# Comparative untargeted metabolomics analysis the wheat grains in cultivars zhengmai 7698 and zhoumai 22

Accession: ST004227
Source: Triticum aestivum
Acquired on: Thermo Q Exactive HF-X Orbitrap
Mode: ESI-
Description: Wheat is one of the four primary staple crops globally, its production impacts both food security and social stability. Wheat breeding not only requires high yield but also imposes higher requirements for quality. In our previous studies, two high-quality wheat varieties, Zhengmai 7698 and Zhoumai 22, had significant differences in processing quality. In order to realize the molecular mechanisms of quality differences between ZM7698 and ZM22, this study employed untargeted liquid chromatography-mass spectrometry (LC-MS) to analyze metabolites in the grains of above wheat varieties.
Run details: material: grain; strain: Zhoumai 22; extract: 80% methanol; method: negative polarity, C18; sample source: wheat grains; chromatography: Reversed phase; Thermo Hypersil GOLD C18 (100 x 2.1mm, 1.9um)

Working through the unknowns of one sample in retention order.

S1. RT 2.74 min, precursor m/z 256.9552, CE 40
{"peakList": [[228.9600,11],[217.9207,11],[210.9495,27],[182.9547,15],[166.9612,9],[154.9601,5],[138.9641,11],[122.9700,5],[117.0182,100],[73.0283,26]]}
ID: Reads as inorganic or metal-containing ion. The spectrum may be mixed.

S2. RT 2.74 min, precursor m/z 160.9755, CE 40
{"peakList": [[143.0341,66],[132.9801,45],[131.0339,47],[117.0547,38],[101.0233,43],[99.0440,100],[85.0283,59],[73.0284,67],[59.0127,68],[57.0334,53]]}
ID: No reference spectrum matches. No formula scored well. Precursor loses CO to 132.9801. The spectrum may be mixed.

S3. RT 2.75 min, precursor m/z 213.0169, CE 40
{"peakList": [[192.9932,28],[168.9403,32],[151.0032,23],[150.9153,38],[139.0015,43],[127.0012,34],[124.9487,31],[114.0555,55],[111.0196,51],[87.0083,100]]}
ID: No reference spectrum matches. No formula scored well. The spectrum may be mixed.

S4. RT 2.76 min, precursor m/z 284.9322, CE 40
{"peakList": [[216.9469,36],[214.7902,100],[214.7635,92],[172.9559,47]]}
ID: Reads as inorganic or metal-containing ion. The spectrum may be mixed.

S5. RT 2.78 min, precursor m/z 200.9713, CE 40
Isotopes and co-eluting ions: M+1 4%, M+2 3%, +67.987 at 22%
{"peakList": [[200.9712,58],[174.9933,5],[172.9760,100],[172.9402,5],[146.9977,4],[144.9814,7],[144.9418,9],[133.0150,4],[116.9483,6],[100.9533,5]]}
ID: Reads as inorganic or metal-containing ion.

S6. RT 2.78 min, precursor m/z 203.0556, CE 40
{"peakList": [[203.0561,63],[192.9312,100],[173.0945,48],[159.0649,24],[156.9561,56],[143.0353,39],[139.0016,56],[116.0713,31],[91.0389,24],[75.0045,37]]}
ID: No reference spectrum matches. No formula scored well. The spectrum may be mixed.

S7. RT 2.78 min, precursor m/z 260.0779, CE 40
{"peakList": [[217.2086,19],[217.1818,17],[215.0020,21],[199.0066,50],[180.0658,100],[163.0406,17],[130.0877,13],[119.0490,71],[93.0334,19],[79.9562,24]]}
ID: Peaks explained: 180.0658 C9H10NO3-, 119.0490 C8H7O-. Best ion formula, uncertain: C10H14NO7-. The spectrum may be mixed.

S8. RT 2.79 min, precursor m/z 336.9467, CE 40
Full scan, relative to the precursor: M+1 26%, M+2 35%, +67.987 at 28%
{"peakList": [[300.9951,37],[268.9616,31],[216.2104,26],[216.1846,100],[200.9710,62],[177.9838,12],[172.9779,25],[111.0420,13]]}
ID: Reads as inorganic or metal-containing ion. A better scan would help confirm this.

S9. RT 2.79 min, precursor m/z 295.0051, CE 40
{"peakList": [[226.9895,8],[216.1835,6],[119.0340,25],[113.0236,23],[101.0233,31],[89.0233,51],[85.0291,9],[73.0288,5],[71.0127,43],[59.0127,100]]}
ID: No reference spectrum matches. No formula scored well. The spectrum may be mixed.

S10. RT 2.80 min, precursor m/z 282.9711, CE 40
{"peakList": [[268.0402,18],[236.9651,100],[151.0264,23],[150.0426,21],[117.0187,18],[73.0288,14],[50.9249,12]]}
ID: Reads as inorganic or metal-containing ion. A better scan would help confirm this. The spectrum may be mixed.

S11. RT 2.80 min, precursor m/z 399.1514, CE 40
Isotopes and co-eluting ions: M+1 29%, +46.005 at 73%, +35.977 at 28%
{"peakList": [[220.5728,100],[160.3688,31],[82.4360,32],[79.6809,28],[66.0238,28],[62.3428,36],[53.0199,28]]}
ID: Best ion formula, uncertain: C15H27O12-. A better scan would help confirm this. Much of the strong signal is not assigned to this ion.

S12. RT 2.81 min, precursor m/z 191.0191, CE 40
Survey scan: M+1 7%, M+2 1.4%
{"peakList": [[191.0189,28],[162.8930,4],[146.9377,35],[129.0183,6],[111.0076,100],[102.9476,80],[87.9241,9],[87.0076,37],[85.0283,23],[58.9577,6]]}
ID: Assigned ions: 111.0076 C5H3O3-, 87.0076 C3H3O3-, 85.0283 C4H5O2-. [M-H]- of C6H8O7, probably Citric acid, O=C(O)CC(O)(CC(=O)O)C(=O)O. Likely class: Carboxylic acids and derivatives.
Chance of each structure for C6H8O7 [M-H]-: Citric acid, O=C(O)CC(O)(CC(=O)O)C(=O)O 76%; something else 24%

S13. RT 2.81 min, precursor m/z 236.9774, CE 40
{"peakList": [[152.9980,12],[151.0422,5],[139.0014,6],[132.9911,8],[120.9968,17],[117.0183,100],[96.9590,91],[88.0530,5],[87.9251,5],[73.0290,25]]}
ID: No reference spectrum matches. No formula scored well. The spectrum may be mixed.

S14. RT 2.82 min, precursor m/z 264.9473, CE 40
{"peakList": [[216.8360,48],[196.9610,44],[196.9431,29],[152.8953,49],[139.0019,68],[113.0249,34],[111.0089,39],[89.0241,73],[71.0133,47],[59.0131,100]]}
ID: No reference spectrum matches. No formula scored well. The spectrum may be mixed.

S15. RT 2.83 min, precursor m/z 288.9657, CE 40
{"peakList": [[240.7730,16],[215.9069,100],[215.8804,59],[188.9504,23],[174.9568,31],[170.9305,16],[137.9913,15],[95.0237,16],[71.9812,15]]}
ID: Reads as inorganic or metal-containing ion.

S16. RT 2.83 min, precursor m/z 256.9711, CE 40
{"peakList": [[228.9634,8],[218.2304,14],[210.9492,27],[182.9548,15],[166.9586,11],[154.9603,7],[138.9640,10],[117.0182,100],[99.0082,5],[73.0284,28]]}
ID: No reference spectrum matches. Ranked ion formulas (unconfirmed): C5H6O10P- 0.20. The spectrum may be mixed.

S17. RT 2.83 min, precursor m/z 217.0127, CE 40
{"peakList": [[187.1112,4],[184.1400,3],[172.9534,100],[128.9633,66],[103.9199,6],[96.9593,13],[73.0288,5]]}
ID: Reads as inorganic or metal-containing ion. The spectrum may be mixed.

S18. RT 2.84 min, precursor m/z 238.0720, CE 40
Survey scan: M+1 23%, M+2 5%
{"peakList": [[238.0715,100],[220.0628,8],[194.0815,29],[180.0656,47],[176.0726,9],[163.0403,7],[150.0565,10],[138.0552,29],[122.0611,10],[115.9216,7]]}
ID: Fragment formulas: 194.0815 C10H12NO3-, 180.0656 C9H10NO3-, 138.0552 C7H8NO2-, 122.0611 C7H8NO-. Tentatively O=C(CO)NC(Cc1ccc(O)cc1)C(=O)O (C11H13NO5, [M-H]-). Likely class: Carboxylic acids and derivatives.
Chance of each structure for C11H13NO5 [M-H]-: O=C(CO)NC(Cc1ccc(O)cc1)C(=O)O 63%; something else 37%

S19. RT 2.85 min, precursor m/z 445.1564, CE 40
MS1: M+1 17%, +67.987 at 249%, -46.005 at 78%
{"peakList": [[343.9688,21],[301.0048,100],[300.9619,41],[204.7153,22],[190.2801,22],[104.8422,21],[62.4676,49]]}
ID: Best ion formula, uncertain: C16H29O14-. This ion alone may not settle the call. Much of the strong signal is not assigned to this ion.

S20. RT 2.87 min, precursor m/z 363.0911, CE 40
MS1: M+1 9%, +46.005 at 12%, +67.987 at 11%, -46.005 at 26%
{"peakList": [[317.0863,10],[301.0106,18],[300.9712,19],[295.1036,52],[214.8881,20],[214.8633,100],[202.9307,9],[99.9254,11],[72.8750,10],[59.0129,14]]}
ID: Best ion formula, uncertain: C12H20NaO11-. This ion alone may not settle the call. Much of the strong signal is not assigned to this ion.

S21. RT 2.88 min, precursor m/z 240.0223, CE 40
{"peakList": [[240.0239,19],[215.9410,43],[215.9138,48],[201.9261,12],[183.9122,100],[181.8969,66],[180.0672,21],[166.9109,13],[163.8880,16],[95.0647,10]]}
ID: Reads as inorganic or metal-containing ion. The spectrum may be mixed.

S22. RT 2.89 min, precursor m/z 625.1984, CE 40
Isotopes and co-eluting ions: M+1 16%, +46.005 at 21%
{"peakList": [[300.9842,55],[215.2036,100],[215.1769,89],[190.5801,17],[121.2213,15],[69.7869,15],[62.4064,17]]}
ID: Best ion formula, uncertain: C25H37O18-. A better scan would help confirm this.

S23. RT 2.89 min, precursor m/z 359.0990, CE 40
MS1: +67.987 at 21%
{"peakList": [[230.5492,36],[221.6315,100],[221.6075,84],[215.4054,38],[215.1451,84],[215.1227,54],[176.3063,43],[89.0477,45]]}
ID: Best ion formula, uncertain: C15H19O10-. A better scan would help confirm this. Much of the strong signal is not assigned to this ion.

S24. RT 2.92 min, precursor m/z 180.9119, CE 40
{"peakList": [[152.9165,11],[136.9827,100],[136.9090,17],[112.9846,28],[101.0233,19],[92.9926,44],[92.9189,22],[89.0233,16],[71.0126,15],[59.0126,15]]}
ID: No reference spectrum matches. No formula scored well. The spectrum may be mixed.

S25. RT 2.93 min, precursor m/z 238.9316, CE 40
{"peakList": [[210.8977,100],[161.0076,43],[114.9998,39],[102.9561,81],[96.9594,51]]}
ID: Reads as inorganic or metal-containing ion. The spectrum may be mixed.

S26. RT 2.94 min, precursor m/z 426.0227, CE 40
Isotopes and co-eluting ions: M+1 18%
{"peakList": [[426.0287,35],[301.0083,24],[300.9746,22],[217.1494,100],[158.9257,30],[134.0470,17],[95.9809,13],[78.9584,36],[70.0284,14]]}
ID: Peaks explained: 301.0083 C5H11N4O7P2-, 78.9584 O3P-. The ion is C10H14N5O10P2-.

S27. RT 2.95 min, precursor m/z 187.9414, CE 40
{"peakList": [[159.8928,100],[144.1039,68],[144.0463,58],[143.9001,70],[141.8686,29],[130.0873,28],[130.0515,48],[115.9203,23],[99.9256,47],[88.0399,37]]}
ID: Reads as inorganic or metal-containing ion. The spectrum may be mixed.

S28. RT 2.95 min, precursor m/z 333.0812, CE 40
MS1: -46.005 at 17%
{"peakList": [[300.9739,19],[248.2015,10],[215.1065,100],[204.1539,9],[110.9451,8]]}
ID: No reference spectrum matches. Ranked ion formulas (unconfirmed): C17H15ClFN2O2- 0.18.

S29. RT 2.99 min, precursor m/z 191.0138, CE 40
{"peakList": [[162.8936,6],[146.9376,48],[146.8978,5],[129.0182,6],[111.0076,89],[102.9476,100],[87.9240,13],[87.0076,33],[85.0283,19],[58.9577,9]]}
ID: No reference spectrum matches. No formula scored well. The spectrum may be mixed.

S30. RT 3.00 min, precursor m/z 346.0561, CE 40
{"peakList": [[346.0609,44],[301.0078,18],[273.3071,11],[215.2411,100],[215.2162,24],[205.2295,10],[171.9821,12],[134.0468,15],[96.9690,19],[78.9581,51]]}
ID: Fragment formulas: 134.0468 C5H4N5-, 96.9690 H2O4P-, 78.9581 O3P-. The ion is C10H13N5O7P-.
